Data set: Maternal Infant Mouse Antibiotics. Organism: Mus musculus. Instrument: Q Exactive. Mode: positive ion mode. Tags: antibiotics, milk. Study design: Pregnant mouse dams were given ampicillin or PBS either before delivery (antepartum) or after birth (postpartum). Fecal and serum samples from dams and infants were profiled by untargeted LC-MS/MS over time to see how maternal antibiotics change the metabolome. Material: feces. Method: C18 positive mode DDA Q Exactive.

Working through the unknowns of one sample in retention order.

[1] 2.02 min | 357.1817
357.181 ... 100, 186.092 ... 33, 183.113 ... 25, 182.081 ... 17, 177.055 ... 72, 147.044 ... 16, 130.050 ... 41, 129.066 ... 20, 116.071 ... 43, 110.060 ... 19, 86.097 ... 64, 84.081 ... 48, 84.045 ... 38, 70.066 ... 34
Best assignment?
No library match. Candidate ion formulas, none certain: C20H25N2O4+, score 0.81. The first would be C20H24N2O4 as [M+H]+. If C20H25N2O4+: peaks explained: 186.092 C12H12NO+, 183.113 C9H15N2O2+, 182.081 C9H12NO3+, 177.055 C10H9O3+, 147.044 C9H7O2+, 130.050 C5H8NO3+, 129.066 C5H9N2O2+, 116.071 C5H10NO2+, 110.060 C6H8NO+, 86.097 C5H12N+, 84.081 C5H10N+, 84.045 C4H6NO+, 70.066 C4H8N+.

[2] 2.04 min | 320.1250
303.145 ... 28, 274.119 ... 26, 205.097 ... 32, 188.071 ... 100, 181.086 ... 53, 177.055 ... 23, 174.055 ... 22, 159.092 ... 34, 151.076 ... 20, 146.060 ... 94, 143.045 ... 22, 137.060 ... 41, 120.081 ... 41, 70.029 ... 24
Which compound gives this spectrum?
Tentatively aspartyltryptophan, NC(CC(=O)O)C(=O)NC(Cc1c[nH]c2ccccc12)C(=O)O or a related isomer (C15H17N3O5, [M+H]+). Likely class: Carboxylic acids and derivatives. Confidence 0.50.
Annotated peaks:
- m/z 70.029 C3H4NO+
- m/z 120.081 C8H10N+
- m/z 137.060 C8H9O2+ (loss of C7H9N3O3)
- m/z 143.045 C5H7N2O3+ (loss of C10H11NO2)
- m/z 146.060 C9H8NO+ (loss of C6H10N2O4)
- m/z 151.076 C9H11O2+ (loss of C6H7N3O3)
- m/z 159.092 C10H11N2+ (loss of C5H7NO5)
- m/z 174.055 C10H8NO2+ (loss of C5H10N2O3)
- m/z 177.055 C10H9O3+ (loss of C5H9N3O2)
- m/z 181.086 C10H13O3+ (loss of C5H5N3O2)
- m/z 188.071 C11H10NO2+ (loss of C4H8N2O3)
- m/z 205.097 C11H13N2O2+ (loss of C4H5NO3)
- m/z 274.119 C14H16N3O3+ (loss of CH2O2)
Candidates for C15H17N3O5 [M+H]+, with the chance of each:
- aspartyltryptophan, NC(CC(=O)O)C(=O)NC(Cc1c[nH]c2ccccc12)C(=O)O (0.06)
- NC(CC(=O)NC(Cc1c[nH]c2ccccc12)C(=O)O)C(=O)O (0.04)
- none of these (0.90)

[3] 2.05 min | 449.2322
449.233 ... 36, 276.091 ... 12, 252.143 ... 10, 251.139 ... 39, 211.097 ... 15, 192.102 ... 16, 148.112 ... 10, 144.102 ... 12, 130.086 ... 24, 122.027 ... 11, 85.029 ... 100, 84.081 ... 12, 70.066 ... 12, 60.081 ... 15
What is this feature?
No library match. Candidate ion formulas, none certain: C20H37N2O7S+, score 0.60. If C20H37N2O7S+: assigned ions: 276.091 C11H18NO5S+, 251.139 C13H19N2O3+, 211.097 C11H15O4+, 192.102 C11H14NO2+, 148.112 C10H14N+, 144.102 C7H14NO2+, 130.086 C6H12NO2+, 122.027 C3H8NO2S+, 85.029 C4H5O2+, 84.081 C5H10N+, 70.066 C4H8N+, 60.081 C3H10N+.

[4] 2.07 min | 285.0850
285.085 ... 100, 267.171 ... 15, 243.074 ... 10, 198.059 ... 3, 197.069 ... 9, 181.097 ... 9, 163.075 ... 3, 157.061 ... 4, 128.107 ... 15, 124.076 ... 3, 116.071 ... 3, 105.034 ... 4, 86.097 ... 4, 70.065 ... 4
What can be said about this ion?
Likely formula C13H14N2O4 ([M+Na]+, ion C13H14N2NaO4+). Likely class: Indoles and derivatives. This ion alone may not settle the call. Confidence 0.92.
Annotated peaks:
- m/z 70.065 C4H8N+
- m/z 105.034 C7H5O+ (loss of C6H9N2NaO3)
- m/z 116.071 C5H10NO2+ (loss of C8H4NNaO2)
- m/z 124.076 C7H10NO+ (loss of C6H4NNaO3)
- m/z 157.061 C6H9N2O3+ (loss of C7H5NaO)
- m/z 163.075 C10H11O2+ (loss of C3H3N2NaO2)
- m/z 181.097 C9H13N2O2+ (loss of C4HNaO2)
- m/z 197.069 C10H10N2NaO+ (loss of C3H4O3)
- m/z 243.074 C11H12N2NaO3+ (loss of C2H2O)
- m/z 285.085 C13H14N2NaO4+ (precursor)

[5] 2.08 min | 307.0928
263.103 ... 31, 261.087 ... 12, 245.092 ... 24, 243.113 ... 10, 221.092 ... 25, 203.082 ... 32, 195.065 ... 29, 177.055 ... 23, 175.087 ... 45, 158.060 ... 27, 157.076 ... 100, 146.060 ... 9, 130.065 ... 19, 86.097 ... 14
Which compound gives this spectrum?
Likely formula C14H14N2O6 ([M+H]+, ion C14H15N2O6+). This scan alone may not settle the call. Confidence 0.90.
Annotated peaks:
- m/z 130.065 C9H8N+ (loss of C5H7NO6)
- m/z 146.060 C9H8NO+ (loss of C5H7NO5)
- m/z 157.076 C10H9N2+ (loss of C4H6O6)
- m/z 158.060 C10H8NO+ (loss of C4H7NO5)
- m/z 175.087 C10H11N2O+ (loss of C4H4O5)
- m/z 177.055 C10H9O3+ (loss of C4H6N2O3)
- m/z 195.065 C10H11O4+ (loss of C4H4N2O2)
- m/z 203.082 C11H11N2O2+ (loss of C3H4O4)
- m/z 221.092 C11H13N2O3+ (loss of C3H2O3)
- m/z 245.092 C13H13N2O3+ (loss of CH2O3)
- m/z 261.087 C13H13N2O4+ (loss of CH2O2)
- m/z 263.103 C13H15N2O4+ (loss of CO2)

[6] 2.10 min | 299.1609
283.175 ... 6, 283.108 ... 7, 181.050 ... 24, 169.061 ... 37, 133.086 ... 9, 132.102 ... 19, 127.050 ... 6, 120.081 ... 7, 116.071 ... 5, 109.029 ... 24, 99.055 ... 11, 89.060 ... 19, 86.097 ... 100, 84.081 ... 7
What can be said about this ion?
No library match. Candidate ion formulas, none certain: C14H23N2O5+, score 0.33. Fragments with one fitting formula: 169.061 C7H9N2O3+, 133.086 C6H13O3+, 132.102 C6H14NO2+, 127.050 C5H7N2O2+, 120.081 C8H10N+, 116.071 C5H10NO2+, 109.029 C6H5O2+, 99.055 C4H7N2O+, 89.060 C4H9O2+, 86.097 C5H12N+, 84.081 C5H10N+.

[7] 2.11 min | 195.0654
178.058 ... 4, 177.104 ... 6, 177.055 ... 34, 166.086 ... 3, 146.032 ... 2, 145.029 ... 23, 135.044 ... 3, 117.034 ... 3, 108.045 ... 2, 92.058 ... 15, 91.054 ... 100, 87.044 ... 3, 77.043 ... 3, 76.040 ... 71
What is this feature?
Likely formula C10H10O4 ([M+H]+, ion C10H11O4+). Confidence 0.80.
Annotated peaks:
- m/z 91.054 C7H7+ (loss of C3H4O4)
- m/z 145.029 C9H5O2+ (loss of CH6O2)
- m/z 177.055 C10H9O3+ (loss of H2O)
Candidates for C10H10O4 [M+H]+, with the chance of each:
- 3-(benzyloxy)-3-oxopropanoic acid, O=C(O)CC(=O)OCc1ccccc1 (0.13)
- 2-(2-phenylacetyl)oxyacetic acid, O=C(O)COC(=O)Cc1ccccc1 (0.04)
- none of these (0.83)

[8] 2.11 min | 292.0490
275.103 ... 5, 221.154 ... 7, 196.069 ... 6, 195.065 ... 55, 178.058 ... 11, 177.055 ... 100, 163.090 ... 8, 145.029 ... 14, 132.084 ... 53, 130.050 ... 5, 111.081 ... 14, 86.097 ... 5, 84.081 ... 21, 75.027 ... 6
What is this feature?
Ion formula probably C10H14NO7S+.

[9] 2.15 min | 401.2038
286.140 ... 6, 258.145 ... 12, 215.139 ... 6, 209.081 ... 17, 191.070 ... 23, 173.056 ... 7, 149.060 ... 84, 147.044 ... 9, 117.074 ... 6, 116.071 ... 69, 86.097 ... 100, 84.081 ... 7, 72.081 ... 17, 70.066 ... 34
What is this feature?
Likely formula C17H28N4O7 ([M+H]+, ion C17H29N4O7+). Confidence 0.81.
Annotated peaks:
- m/z 70.066 C4H8N+
- m/z 72.081 C4H10N+
- m/z 84.081 C5H10N+
- m/z 86.097 C5H12N+
- m/z 116.071 C5H10NO2+
- m/z 147.044 C9H7O2+
- m/z 149.060 C9H9O2+
- m/z 173.056 C6H9N2O4+
- m/z 191.070 C11H11O3+
- m/z 209.081 C11H13O4+ (loss of C6H16N4O3)
- m/z 215.139 C10H19N2O3+ (loss of C7H10N2O4)
- m/z 258.145 C11H20N3O4+ (loss of C6H9NO3)
- m/z 286.140 C12H20N3O5+ (loss of C5H9NO2)

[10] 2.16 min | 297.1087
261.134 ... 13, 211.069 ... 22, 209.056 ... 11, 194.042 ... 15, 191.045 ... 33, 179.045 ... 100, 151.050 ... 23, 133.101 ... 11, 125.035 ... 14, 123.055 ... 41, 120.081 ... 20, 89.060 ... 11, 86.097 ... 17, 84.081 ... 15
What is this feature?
Ion formula probably C13H17N2O6+. Confidence 0.77.
Annotated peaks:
- m/z 84.081 C5H10N+
- m/z 86.097 C5H12N+
- m/z 89.060 C4H9O2+
- m/z 120.081 C8H10N+ (loss of C5H7NO6)
- m/z 123.055 C6H7N2O+ (loss of C7H10O5)
- m/z 125.035 C5H5N2O2+ (loss of C8H12O4)
- m/z 133.101 C10H13+ (loss of C3H4N2O6)
- m/z 151.050 C7H7N2O2+ (loss of C6H10O4)
- m/z 179.045 C8H7N2O3+ (loss of C5H10O3)
- m/z 191.045 C9H7N2O3+ (loss of C4H10O3)
- m/z 209.056 C9H9N2O4+ (loss of C4H8O2)

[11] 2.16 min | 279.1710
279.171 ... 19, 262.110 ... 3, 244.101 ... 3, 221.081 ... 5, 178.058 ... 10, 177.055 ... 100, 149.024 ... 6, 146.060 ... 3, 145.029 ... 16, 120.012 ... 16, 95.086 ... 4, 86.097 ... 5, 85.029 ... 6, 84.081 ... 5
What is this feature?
[M+H]+ of C15H22N2O3; best candidate, uncertain: Feruloylcadaverine, COc1cc(C=CC(=O)NCCCCCN)ccc1O. Likely class: Cinnamic acids and derivatives. Confidence 0.63.
Annotated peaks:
- m/z 84.081 C5H10N+ (loss of C10H13NO3)
- m/z 85.029 C4H5O2+ (loss of C11H18N2O)
- m/z 86.097 C5H12N+ (loss of C10H11NO3)
- m/z 95.086 C7H11+ (loss of C8H12N2O3)
- m/z 145.029 C9H5O2+ (loss of C6H18N2O)
- m/z 149.024 C8H5O3+ (loss of C7H18N2)
- m/z 177.055 C10H9O3+ (loss of C5H14N2)
- m/z 279.171 C15H23N2O3+ (precursor)
Candidates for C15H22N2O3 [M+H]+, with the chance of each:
- Feruloylcadaverine, COc1cc(C=CC(=O)NCCCCCN)ccc1O (0.63)
- none of these (0.37)

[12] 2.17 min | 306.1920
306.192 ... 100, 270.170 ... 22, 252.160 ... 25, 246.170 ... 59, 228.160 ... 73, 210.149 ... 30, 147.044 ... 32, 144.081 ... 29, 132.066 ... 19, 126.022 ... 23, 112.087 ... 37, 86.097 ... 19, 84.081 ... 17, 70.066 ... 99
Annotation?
Ion formula probably C14H28NO6+. This scan alone may not settle the call. Confidence 0.71.
Annotated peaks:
- m/z 70.066 C4H8N+
- m/z 84.081 C5H10N+
- m/z 86.097 C5H12N+
- m/z 132.066 C5H10NO3+ (loss of C9H18O3)
- m/z 144.081 C10H10N+ (loss of C4H18O6)
- m/z 147.044 C9H7O2+ (loss of C5H21NO4)
- m/z 210.149 C12H20NO2+ (loss of C2H8O4)
- m/z 228.160 C12H22NO3+ (loss of C2H6O3)
- m/z 246.170 C12H24NO4+ (loss of C2H4O2)
- m/z 252.160 C14H22NO3+ (loss of 3 H2O)
- m/z 270.170 C14H24NO4+ (loss of 2 H2O)
- m/z 306.192 C14H28NO6+ (precursor)

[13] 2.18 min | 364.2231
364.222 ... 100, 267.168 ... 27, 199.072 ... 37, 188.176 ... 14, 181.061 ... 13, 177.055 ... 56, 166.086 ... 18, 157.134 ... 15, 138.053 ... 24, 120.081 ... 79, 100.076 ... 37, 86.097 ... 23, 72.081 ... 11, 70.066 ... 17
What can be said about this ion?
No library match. Formula: undetermined. Fragments with one fitting formula: 166.086 C9H12NO2+, 157.134 C8H17N2O+, 120.081 C8H10N+, 100.076 C5H10NO+, 86.097 C5H12N+, 72.081 C4H10N+, 70.066 C4H8N+.

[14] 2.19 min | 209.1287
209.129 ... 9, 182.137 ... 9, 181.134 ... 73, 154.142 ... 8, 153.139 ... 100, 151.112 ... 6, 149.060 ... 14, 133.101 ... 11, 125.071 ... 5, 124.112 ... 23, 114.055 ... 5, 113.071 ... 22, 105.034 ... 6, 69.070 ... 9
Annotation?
Ion formula probably C11H17N2O2+. Confidence 0.83.
Annotated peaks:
- m/z 69.070 C5H9+ (loss of C6H8N2O2)
- m/z 105.034 C7H5O+ (loss of C4H12N2O)
- m/z 113.071 C5H9N2O+ (loss of C6H8O)
- m/z 114.055 C5H8NO2+ (loss of C6H9N)
- m/z 124.112 C8H14N+ (loss of C3H3NO2)
- m/z 125.071 C6H9N2O+ (loss of C5H8O)
- m/z 133.101 C10H13+ (loss of CH4N2O2)
- m/z 149.060 C9H9O2+ (loss of C2H8N2)
- m/z 151.112 C10H15O+ (loss of CH2N2O)
- m/z 153.139 C9H17N2+ (loss of C2O2)
- m/z 181.134 C10H17N2O+ (loss of CO)
- m/z 209.129 C11H17N2O2+ (precursor)

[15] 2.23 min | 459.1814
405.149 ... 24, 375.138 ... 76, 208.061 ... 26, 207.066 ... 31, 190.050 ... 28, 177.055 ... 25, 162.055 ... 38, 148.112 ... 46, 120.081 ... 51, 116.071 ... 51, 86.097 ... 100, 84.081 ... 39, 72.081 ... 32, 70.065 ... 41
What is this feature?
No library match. Formula: undetermined. Mass differences fit 3 H2O to 405.149. Fragments with one fitting formula: 148.112 C10H14N+, 120.081 C8H10N+, 116.071 C5H10NO2+, 86.097 C5H12N+, 84.081 C5H10N+, 72.081 C4H10N+, 70.065 C4H8N+.
